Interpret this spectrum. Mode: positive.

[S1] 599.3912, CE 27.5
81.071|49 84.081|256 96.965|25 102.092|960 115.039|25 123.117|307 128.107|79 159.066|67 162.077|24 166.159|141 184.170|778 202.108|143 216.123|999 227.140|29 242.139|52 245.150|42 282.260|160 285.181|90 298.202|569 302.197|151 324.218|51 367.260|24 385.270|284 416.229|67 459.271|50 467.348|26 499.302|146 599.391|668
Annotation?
Candidate ion formulas, none certain: C31H55N2O9+, score 0.77. Under C31H55N2O9+: peaks explained: 499.302 C25H43N2O8+, 459.271 C22H39N2O8+, 416.229 C20H34NO8+, 385.270 C20H37N2O5+, 324.218 C18H30NO4+, 302.197 C15H28NO5+, 298.202 C16H28NO4+, 285.181 C14H25N2O4+, 245.150 C11H21N2O4+, 242.139 C12H20NO4+, 216.123 C10H18NO4+, 202.108 C9H16NO4+, 184.170 C11H22NO+, 166.159 C11H20N+, 159.066 C7H11O4+, 128.107 C7H14NO+, 123.117 C9H15+, 102.092 C5H12NO+, 84.081 C5H10N+, 81.071 C6H9+. RT 1.1 min.

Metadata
Organism: Homo sapiens
Instrument: Thermo Q Exactive Orbitrap
Material: adipose tissue
Clinical group: healthy
Extract: acetonitrile phase (polar lipids)
Sample: sample source: Abdominal WAT; extraction phase: ACN
Data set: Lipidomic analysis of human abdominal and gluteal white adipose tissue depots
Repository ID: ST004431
